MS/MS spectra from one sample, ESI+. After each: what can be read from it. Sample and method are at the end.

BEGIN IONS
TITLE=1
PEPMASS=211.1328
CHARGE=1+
79.055 20 C6H7+ (loss of C6H12O3)
81.034 64 C5H5O+ (loss of C7H14O2)
81.070 31 C6H9+ (loss of C6H10O3)
83.050 28 C5H7O+ (loss of C7H12O2)
83.086 46 C6H11+ (loss of C6H8O3)
85.065 14 C5H9O+ (loss of C7H10O2)
91.056 20
93.071 30
94.066 100
95.050 36 C6H7O+ (loss of C6H12O2)
95.086 29 C7H11+ (loss of C5H8O3)
99.045 21
105.034 24 C7H5O+ (loss of C5H14O2)
105.071 20
107.086 24 C8H11+ (loss of C4H8O3)
109.101 19 C8H13+ (loss of C4H6O3)
111.044 14 C6H7O2+ (loss of C6H12O)
111.081 18 C7H11O+ (loss of C5H8O2)
119.086 20 C9H11+ (loss of C3H8O3)
131.087 14
133.103 24
147.117 23 C11H15+ (loss of CH2O2 + H2O)
149.060 39 C9H9O2+ (loss of C3H10O)
153.091 18 C9H13O2+ (loss of C3H6O)
157.103 23
175.114 28
193.122 61 C12H17O2+ (loss of H2O)
211.136 38
END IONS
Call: Ion C12H19O3+, likely [M+H]+ of C12H18O3; structure open. tR 4.2 min.
Ranked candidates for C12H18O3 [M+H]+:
- 2-furan-octanoic acid, O=C(O)CCCCCCCc1ccco1, p=0.11
- other, p=0.89

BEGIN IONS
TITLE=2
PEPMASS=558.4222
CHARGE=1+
81.070 3
83.086 4 C6H11+
87.045 3
89.060 16 C4H9O2+
93.070 2
95.086 4 C7H11+
97.065 4
97.102 5 C7H13+
99.044 4
99.081 6 C6H11O+
101.096 4
107.086 3
109.065 2
109.101 3
115.076 11 C6H11O2+
117.091 100 C6H13O2+
118.094 7
125.096 5 C8H13O+
133.086 11
143.106 3
175.133 44 C9H19O3+
176.136 5
177.113 3
233.174 17 C12H25O4+
234.178 3
291.218 4
447.346 6
541.393 5 C27H57O10+ (loss of NH3)
END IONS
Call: [M+NH4]+ of C27H56O10; a weak lead is PPG (9), CC(O)COC(C)COC(C)COC(C)COC(C)COC(C)COC(C)COC(C)COC(C)CO or something close to it. tR 4.2 min.
Ranked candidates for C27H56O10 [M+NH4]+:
- PPG (9), CC(O)COC(C)COC(C)COC(C)COC(C)COC(C)COC(C)COC(C)COC(C)CO, p=0.35
- other, p=0.65

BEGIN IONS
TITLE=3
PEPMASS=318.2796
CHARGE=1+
81.070 2
83.086 2
91.055 62 C7H7+
92.058 4
93.070 1
95.086 3 C7H11+
107.086 2
109.101 2
111.081 2
121.101 1
123.081 1
123.117 1
125.096 2
133.101 1
146.060 2
149.096 1
153.091 2
162.055 2
199.169 10
212.237 3 C14H30N+ (loss of C7H6O)
222.112 6
226.216 26 C14H28NO+ (loss of C7H8)
227.219 5
228.232 12 C14H30NO+ (loss of C7H6)
256.226 1
272.208 1
273.184 2
318.278 100 C21H36NO+ (precursor)
END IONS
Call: Ion C21H36NO+, likely [M]+ of C21H36NO; structure open. tR 4.1 min.
Ranked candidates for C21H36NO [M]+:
- CC(=O)CCCCCCCCCC[N+](C)(C)Cc1ccccc1 (in silico), p=0.20
- benzyl-dodecanoyl-dimethylazanium, CCCCCCCCCCCC(=O)[N+](C)(C)Cc1ccccc1, p=0.03
- other, p=0.77

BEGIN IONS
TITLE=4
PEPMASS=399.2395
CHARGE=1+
79.056 12
81.070 23 C6H9+
83.086 36 C6H11+
91.056 10
93.071 14
95.086 17 C7H11+
97.102 60 C7H13+
99.044 18 C5H7O2+
107.086 27 C8H11+
109.101 100 C8H13+
110.106 11
111.081 19 C7H11O+
119.086 16 C9H11+
121.102 11 C9H13+
125.096 85 C8H13O+
135.080 9 C9H11O+
137.096 9 C9H13O+
153.091 9 C9H13O2+
155.106 11 C9H15O2+
171.102 12 C9H15O3+
173.117 22 C9H17O3+
175.099 10
189.112 66 C9H17O4+
227.127 40 C12H19O4+ (loss of C9H16O3)
291.195 9 C18H27O3+ (loss of C3H8O4)
365.233 11
383.246 14
399.238 70 C21H35O7+ (precursor)
END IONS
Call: Ion C21H35O7+, likely [M+H]+ of C21H34O7; structure open. tR 4.2 min.

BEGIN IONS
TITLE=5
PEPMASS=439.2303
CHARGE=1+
81.071 5 C6H9+
83.086 4 C6H11+
89.060 6 C4H9O2+
93.070 5 C7H9+
95.050 5 C6H7O+
95.086 8 C7H11+
97.065 4 C6H9O+
99.044 5 C5H7O2+
107.087 5
109.065 5 C7H9O+
109.101 6 C8H13+
119.087 4
121.101 4 C9H13+
123.080 4 C8H11O+
125.096 8 C8H13O+
131.087 3
133.086 4
133.101 4
135.118 3
149.096 5 C10H13O+
157.122 8 C9H17O2+
189.115 4
195.102 6 C11H15O3+
211.094 11 C9H16NaO4+
227.131 5
251.126 7 C12H20NaO4+ (loss of C9H16O4)
267.120 6 C12H20NaO5+ (loss of C9H16O3)
439.229 100 C21H36NaO8+ (precursor)
END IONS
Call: Ion C21H36NaO8+, likely [M+Na]+ of C21H36O8; structure open. A better scan would help confirm this. tR 4.2 min.

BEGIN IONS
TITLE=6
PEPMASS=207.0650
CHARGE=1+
84.960 21
91.055 11 C7H7+ (loss of C4H4O4)
93.034 6 C6H5O+ (loss of C5H6O3)
93.070 9 C7H9+ (loss of C4H2O4)
95.050 8 C6H7O+ (loss of C5H4O3)
106.043 10
107.049 6 C7H7O+ (loss of C4H4O3)
107.086 7 C8H11+ (loss of C3O4)
109.065 7 C7H9O+ (loss of C4H2O3)
119.049 19 C8H7O+ (loss of C3H4O3)
121.065 18 C8H9O+ (loss of C3H2O3)
123.082 7
125.061 7
136.052 7 C8H8O2+•
143.999 11
147.044 22 C9H7O2+ (loss of C2H4O2)
147.119 5
149.023 6 C8H5O3+ (loss of C3H6O)
149.060 29 C9H9O2+ (loss of C2H2O2)
149.096 11
151.075 16 C9H11O2+ (loss of C2O2)
152.016 71
164.047 23 C9H8O3+•
177.057 13
179.070 29 C10H11O3+ (loss of CO)
181.088 6
192.042 10 C10H8O4+•
207.065 100 C11H11O4+ (precursor)
END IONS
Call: Composition C11H11O4+; not identified further. tR 4.2 min.

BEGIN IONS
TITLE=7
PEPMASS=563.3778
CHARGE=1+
81.070 1 C6H9+
83.050 1 C5H7O+
83.086 1 C6H11+
87.045 1
89.060 4 C4H9O2+
93.071 1
95.050 1 C6H7O+
95.086 1 C7H11+
97.066 1
97.102 1 C7H13+
99.045 1
107.086 1 C8H11+
109.065 1 C7H9O+
111.082 1
123.081 1 C8H11O+
125.061 1
125.096 2 C8H13O+
133.086 3
143.072 1
157.088 1
175.098 1 C8H15O4+
189.114 1
199.099 1
213.112 3 C11H17O4+
227.127 1 C12H19O4+
245.142 1
447.281 1
563.376 100 C27H56NaO10+ (precursor)
END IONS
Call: Tentative composition C27H56NaO10+. This ion alone may not settle the call. tR 4.2 min.

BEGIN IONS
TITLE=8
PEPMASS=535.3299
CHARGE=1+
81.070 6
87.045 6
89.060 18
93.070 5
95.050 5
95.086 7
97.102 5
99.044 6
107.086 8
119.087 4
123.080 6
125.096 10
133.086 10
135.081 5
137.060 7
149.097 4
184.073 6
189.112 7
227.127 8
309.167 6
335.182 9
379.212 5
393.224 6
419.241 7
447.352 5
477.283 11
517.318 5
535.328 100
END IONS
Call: By mass alone: 135.081 C9H11O+, 125.096 C8H13O+, 123.080 C8H11O+, 107.086 C8H11+, 99.044 C5H7O2+, 95.086 C7H11+, 93.070 C7H9+, 89.060 C4H9O2+, 87.045 C4H7O2+, 81.070 C6H9+. tR 4.2 min.

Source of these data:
Source given for the study: environmental samples
Mass spectrometer: Q Exactive
This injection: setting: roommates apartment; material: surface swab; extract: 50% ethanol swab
Study: MS Human Habitat Group 4
MassIVE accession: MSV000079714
